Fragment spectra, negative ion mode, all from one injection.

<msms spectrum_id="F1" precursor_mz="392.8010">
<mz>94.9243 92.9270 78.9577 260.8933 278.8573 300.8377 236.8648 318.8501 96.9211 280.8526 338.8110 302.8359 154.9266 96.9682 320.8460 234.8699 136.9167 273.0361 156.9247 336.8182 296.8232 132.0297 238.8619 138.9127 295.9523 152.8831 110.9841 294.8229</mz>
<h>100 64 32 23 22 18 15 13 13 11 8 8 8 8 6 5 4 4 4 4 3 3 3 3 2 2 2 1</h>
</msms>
Reads as inorganic or metal-containing ion.

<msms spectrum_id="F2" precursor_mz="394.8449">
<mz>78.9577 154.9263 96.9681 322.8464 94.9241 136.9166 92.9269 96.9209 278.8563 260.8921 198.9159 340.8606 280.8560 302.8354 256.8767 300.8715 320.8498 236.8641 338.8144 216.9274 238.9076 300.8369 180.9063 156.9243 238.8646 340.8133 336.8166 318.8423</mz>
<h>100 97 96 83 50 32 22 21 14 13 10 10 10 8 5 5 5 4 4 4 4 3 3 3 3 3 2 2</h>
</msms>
Reads as inorganic or metal-containing ion.

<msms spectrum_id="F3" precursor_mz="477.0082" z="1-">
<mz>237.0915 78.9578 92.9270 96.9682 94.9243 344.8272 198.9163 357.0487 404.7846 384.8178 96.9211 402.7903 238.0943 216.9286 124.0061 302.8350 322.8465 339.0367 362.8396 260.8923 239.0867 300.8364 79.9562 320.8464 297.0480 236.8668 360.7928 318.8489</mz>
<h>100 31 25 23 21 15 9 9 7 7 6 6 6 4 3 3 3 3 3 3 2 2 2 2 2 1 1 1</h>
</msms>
Reads as inorganic or metal-containing ion.

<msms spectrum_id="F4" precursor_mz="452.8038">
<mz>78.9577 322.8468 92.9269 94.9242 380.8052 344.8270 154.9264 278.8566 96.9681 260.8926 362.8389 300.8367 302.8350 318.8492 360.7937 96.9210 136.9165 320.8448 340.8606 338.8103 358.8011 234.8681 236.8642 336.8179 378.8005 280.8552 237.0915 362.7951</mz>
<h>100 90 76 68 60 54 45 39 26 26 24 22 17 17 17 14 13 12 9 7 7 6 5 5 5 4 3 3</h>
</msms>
Reads as inorganic or metal-containing ion.

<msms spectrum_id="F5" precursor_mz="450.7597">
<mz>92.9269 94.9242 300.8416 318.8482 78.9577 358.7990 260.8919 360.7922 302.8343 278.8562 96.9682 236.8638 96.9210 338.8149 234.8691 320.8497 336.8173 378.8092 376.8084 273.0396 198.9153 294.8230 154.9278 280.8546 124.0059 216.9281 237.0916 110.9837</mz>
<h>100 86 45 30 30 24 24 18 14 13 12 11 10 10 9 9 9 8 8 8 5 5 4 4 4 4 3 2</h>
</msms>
Reads as inorganic or metal-containing ion.

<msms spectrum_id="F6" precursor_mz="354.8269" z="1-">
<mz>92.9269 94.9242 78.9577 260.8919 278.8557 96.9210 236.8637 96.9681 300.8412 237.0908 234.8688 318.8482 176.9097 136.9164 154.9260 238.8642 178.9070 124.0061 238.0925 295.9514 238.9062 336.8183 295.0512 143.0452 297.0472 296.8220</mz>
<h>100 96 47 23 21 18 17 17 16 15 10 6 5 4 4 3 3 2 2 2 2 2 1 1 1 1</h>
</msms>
Reads as inorganic or metal-containing ion.

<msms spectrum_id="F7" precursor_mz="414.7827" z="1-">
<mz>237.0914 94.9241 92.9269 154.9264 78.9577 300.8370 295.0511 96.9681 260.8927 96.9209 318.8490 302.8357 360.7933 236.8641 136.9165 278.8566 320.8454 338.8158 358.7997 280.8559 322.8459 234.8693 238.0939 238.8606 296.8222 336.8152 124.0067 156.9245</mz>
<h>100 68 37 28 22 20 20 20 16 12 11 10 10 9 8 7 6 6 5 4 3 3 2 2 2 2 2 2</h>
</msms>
Reads as inorganic or metal-containing ion.

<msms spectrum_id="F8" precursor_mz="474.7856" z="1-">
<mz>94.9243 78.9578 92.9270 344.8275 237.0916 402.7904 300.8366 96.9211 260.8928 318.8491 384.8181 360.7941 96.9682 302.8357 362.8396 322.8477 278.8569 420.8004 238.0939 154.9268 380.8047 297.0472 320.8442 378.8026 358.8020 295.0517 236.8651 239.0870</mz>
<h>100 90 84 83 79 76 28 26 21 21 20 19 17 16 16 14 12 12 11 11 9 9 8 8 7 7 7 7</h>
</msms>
Reads as inorganic or metal-containing ion.

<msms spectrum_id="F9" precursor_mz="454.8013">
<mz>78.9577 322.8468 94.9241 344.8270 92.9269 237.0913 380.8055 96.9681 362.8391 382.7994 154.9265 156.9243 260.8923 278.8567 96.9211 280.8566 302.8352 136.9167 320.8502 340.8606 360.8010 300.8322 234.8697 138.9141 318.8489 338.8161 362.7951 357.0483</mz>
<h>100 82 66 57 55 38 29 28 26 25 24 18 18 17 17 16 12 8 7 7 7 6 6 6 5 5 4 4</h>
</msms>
Reads as inorganic or metal-containing ion.

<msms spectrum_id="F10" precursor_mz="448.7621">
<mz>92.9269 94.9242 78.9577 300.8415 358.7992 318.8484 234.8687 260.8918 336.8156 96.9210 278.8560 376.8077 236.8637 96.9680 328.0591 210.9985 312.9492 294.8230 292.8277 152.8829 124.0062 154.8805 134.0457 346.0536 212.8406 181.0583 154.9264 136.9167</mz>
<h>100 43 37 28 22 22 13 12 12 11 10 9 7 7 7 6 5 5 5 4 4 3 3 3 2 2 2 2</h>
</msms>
Reads as inorganic or metal-containing ion.

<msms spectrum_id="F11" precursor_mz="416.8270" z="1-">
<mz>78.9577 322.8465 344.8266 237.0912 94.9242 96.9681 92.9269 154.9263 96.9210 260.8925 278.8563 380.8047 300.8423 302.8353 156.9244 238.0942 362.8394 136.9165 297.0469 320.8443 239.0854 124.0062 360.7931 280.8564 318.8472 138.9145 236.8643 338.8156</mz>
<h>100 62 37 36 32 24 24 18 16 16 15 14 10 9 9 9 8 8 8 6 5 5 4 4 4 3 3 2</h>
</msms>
Reads as inorganic or metal-containing ion.

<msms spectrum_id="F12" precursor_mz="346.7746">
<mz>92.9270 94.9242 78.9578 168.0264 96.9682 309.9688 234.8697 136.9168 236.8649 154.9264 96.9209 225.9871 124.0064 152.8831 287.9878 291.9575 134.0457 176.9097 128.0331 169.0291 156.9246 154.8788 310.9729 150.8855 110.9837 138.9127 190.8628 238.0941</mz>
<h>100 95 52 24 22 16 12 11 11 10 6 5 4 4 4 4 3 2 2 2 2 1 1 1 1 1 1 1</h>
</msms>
Reads as inorganic or metal-containing ion.

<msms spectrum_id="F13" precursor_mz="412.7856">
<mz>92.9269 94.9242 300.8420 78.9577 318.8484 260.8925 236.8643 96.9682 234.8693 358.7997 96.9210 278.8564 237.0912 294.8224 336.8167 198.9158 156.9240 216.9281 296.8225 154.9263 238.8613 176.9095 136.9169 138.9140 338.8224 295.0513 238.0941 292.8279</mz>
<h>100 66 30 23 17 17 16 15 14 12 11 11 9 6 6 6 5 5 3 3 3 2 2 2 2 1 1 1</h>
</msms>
Reads as inorganic or metal-containing ion.

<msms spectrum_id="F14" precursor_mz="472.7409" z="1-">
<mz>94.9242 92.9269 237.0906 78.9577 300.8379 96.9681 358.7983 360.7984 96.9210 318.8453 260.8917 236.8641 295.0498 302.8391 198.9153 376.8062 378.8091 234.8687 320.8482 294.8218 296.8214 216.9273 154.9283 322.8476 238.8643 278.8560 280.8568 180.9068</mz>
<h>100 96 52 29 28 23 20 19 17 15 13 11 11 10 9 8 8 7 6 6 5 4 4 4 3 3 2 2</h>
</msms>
Reads as inorganic or metal-containing ion.

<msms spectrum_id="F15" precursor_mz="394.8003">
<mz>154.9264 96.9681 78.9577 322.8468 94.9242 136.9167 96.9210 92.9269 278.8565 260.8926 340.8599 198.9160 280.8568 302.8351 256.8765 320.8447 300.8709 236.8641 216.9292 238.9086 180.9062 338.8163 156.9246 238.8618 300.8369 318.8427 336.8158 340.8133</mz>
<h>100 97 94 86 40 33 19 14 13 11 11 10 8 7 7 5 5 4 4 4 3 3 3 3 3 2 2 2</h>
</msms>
Reads as inorganic or metal-containing ion.

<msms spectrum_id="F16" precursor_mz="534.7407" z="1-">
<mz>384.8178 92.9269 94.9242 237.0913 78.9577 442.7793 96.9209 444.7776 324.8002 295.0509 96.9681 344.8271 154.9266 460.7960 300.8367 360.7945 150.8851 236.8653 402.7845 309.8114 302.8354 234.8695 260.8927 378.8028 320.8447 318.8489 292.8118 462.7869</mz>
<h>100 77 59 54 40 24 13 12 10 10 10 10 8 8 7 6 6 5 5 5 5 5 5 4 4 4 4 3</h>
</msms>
Reads as inorganic or metal-containing ion.

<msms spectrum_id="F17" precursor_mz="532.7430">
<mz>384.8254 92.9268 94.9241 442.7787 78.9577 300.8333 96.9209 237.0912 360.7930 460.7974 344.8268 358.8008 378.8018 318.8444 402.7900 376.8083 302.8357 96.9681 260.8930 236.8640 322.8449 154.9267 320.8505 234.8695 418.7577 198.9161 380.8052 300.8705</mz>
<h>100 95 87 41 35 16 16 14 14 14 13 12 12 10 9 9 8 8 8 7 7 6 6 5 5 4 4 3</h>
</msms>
Reads as inorganic or metal-containing ion.

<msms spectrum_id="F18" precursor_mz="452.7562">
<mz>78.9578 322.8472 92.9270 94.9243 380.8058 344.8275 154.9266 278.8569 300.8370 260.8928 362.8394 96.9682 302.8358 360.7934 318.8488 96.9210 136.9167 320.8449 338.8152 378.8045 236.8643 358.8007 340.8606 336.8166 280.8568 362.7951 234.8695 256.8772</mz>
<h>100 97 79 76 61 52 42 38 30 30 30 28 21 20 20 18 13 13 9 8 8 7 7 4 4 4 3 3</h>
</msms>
Reads as inorganic or metal-containing ion.

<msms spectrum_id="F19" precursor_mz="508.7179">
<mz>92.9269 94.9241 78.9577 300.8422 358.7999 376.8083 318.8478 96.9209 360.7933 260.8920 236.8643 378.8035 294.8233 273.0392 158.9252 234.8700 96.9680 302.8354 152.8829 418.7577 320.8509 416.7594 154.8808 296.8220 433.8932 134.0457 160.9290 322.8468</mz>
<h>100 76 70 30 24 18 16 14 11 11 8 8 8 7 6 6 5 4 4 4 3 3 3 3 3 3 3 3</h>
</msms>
Reads as inorganic or metal-containing ion.

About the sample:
Source given for the study: Rattus norvegicus
Mass spectrometer: Thermo Q Exactive HF-X Orbitrap
Method: negative ion mode, reversed phase HSS T3
This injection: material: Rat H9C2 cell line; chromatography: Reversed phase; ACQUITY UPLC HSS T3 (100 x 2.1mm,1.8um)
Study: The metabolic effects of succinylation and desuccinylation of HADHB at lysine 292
